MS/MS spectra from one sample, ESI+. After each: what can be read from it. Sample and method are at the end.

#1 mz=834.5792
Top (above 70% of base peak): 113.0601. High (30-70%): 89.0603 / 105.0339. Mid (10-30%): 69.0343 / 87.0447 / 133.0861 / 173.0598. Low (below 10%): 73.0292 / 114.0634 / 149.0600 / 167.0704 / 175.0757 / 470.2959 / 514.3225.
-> Small ions: 113.0601 C6H9O2+, 89.0603 C4H9O2+, 87.0447 C4H7O2+, 73.0292 C3H5O2+, 69.0343 C4H5O+. No confident formula. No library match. Retention time: 1291 s.

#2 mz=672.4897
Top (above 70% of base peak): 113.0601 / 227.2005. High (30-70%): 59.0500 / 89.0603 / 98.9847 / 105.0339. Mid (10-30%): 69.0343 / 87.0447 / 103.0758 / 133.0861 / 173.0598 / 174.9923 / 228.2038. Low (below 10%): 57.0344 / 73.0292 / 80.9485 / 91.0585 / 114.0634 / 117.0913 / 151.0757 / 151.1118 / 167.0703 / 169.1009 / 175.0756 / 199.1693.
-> Small ions: 117.0913 C6H13O2+, 113.0601 C6H9O2+, 103.0758 C5H11O2+, 89.0603 C4H9O2+, 87.0447 C4H7O2+, 73.0292 C3H5O2+, 69.0343 C4H5O+, 59.0500 C3H7O+. No confident formula. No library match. Retention time: 1287 s.

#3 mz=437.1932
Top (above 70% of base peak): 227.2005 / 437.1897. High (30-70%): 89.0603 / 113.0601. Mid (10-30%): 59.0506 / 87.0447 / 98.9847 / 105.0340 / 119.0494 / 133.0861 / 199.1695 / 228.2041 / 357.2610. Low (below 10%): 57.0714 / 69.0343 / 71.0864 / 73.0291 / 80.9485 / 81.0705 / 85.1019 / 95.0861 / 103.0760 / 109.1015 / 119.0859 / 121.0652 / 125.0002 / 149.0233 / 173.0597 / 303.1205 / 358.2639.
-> Small ions: 121.0652 C8H9O+, 113.0601 C6H9O2+, 95.0861 C7H11+, 89.0603 C4H9O2+, 87.0447 C4H7O2+, 73.0291 C3H5O2+, 71.0864 C5H11+. No confident formula. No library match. Retention time: 1284 s.

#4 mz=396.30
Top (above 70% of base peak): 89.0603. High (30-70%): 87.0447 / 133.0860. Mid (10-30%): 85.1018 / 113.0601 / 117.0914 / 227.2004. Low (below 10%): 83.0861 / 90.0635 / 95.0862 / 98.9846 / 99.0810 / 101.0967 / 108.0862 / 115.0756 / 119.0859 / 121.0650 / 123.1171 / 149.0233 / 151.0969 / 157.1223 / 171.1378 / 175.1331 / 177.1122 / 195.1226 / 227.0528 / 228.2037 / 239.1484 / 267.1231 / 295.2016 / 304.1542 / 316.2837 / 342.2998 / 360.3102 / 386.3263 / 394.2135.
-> Small ions: 121.0650 C8H9O+, 117.0914 C6H13O2+, 115.0756 C6H11O2+, 113.0601 C6H9O2+, 99.0810 C6H11O+, 89.0603 C4H9O2+, 87.0447 C4H7O2+, 85.1018 C6H13+. No confident formula. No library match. Retention time: 1286 s.

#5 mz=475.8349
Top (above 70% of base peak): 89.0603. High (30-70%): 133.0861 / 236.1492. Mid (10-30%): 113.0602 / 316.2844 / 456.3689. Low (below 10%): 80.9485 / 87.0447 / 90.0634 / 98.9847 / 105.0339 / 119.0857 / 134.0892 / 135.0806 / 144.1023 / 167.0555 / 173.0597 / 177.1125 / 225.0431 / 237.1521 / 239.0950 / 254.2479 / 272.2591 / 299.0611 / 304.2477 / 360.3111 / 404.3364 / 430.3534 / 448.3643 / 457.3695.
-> Small ions: 144.1023 C7H14NO2+, 113.0602 C6H9O2+, 89.0603 C4H9O2+, 87.0447 C4H7O2+. No confident formula. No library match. Retention time: 1287 s.

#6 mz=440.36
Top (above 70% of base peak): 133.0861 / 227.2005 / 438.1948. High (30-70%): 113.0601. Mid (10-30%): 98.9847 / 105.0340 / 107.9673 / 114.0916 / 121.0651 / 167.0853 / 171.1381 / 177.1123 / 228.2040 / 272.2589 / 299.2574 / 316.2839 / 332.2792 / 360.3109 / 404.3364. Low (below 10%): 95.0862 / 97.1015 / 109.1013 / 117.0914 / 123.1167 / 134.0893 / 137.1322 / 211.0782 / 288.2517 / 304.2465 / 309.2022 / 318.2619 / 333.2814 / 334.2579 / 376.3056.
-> Small ions: 121.0651 C8H9O+, 117.0914 C6H13O2+, 114.0916 C6H12NO+, 113.0601 C6H9O2+, 109.1013 C8H13+, 97.1015 C7H13+, 95.0862 C7H11+. No confident formula. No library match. Retention time: 1286 s.

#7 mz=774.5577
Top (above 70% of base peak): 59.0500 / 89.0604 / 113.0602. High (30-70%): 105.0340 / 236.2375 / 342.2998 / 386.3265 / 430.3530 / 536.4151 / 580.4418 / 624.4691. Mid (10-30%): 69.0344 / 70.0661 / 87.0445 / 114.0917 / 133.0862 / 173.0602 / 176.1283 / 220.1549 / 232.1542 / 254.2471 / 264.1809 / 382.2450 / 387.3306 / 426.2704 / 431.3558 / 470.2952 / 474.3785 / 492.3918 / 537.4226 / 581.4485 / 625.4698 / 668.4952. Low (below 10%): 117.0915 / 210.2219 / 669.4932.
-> Small ions: 117.0915 C6H13O2+, 114.0917 C6H12NO+, 113.0602 C6H9O2+, 89.0604 C4H9O2+, 87.0445 C4H7O2+, 69.0344 C4H5O+, 59.0500 C3H7O+. No confident formula. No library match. Retention time: 1284 s.

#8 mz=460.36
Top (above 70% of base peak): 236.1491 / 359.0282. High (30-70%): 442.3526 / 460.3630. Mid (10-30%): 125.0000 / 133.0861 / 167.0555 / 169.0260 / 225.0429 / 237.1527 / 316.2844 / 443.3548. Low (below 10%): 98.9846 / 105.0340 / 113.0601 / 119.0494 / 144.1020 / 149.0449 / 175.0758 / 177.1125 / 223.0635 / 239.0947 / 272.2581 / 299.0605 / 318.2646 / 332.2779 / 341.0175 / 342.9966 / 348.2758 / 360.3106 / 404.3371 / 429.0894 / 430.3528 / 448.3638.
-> Small ions: 113.0601 C6H9O2+. No confident formula. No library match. Retention time: 1287 s.

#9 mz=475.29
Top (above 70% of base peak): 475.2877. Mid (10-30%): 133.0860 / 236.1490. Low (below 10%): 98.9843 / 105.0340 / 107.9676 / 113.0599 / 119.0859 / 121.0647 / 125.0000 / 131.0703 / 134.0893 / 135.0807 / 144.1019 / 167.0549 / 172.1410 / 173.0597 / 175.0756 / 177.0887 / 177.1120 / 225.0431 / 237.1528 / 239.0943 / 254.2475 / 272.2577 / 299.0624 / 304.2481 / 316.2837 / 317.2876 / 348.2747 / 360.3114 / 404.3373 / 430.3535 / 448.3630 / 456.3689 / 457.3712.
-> Small ions: 135.0807 C9H11O+, 119.0859 C9H11+, 113.0599 C6H9O2+. No confident formula. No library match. Retention time: 1289 s.

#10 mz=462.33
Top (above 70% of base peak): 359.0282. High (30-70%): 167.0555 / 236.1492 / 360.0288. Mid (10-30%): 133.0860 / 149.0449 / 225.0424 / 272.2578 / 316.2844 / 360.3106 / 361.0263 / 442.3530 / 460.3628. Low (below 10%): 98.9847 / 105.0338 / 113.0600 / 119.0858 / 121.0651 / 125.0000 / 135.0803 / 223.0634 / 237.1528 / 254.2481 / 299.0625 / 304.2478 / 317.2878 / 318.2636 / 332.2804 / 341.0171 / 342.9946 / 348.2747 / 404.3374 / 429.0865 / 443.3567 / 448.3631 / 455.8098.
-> Small ions: 121.0651 C8H9O+, 113.0600 C6H9O2+. No confident formula. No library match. Retention time: 1284 s.

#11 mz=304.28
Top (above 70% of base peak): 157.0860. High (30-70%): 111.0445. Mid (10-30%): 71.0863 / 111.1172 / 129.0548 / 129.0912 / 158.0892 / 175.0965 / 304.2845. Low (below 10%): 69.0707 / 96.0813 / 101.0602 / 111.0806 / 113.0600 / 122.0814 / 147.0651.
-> Small ions: 101.0602 C5H9O2+, 96.0813 C6H10N+, 71.0863 C5H11+. No confident formula. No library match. Retention time: 1284 s.

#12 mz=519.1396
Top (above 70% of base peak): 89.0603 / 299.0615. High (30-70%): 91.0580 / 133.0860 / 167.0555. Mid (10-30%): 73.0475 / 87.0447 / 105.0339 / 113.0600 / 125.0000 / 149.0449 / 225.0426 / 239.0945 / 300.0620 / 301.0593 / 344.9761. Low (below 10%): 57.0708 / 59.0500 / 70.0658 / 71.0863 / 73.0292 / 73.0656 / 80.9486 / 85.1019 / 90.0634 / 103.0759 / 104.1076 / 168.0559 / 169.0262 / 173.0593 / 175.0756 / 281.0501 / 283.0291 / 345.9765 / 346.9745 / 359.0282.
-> Reads as metal adduct ion. Estimated probability 0.79. Retention time: 1290 s.

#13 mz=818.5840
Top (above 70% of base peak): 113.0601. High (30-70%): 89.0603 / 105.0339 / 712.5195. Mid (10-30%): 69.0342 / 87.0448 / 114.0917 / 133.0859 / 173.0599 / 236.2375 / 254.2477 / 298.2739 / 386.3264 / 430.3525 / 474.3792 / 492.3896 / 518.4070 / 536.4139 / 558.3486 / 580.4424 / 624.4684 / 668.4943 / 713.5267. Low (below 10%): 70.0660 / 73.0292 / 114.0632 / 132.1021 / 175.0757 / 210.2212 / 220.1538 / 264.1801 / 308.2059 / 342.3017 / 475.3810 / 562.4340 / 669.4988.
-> Small ions: 132.1021 C6H14NO2+, 114.0917 C6H12NO+, 113.0601 C6H9O2+, 89.0603 C4H9O2+, 87.0448 C4H7O2+, 73.0292 C3H5O2+, 70.0660 C4H8N+, 69.0342 C4H5O+. No confident formula. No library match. Retention time: 1285 s.

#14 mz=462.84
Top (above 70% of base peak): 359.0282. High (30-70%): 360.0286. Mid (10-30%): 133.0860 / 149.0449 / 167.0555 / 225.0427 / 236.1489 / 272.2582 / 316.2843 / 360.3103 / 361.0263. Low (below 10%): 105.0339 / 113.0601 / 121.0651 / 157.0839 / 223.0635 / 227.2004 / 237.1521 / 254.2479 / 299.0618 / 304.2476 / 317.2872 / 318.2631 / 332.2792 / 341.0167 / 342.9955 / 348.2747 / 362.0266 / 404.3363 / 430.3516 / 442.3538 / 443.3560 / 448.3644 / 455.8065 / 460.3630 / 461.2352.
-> Reads as siloxane background ion. Estimated probability 0.95. Retention time: 1287 s.

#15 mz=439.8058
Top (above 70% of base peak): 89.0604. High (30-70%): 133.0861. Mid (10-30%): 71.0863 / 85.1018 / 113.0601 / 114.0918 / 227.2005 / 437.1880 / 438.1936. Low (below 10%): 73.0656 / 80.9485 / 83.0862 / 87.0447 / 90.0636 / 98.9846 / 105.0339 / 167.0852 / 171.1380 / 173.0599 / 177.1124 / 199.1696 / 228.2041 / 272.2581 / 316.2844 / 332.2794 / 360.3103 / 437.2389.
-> Small ions: 114.0918 C6H12NO+, 113.0601 C6H9O2+, 89.0604 C4H9O2+, 87.0447 C4H7O2+, 85.1018 C6H13+, 71.0863 C5H11+. No confident formula. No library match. Retention time: 1285 s.

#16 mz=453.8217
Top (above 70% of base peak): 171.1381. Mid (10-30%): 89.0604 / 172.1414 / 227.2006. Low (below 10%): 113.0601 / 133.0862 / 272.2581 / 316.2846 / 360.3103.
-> Small ions: 113.0601 C6H9O2+, 89.0604 C4H9O2+. No confident formula. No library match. Retention time: 1288 s.

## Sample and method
Organism: Entotheonella (enriched from Theonella swinhoei)
Instrument: Q Exactive
Title: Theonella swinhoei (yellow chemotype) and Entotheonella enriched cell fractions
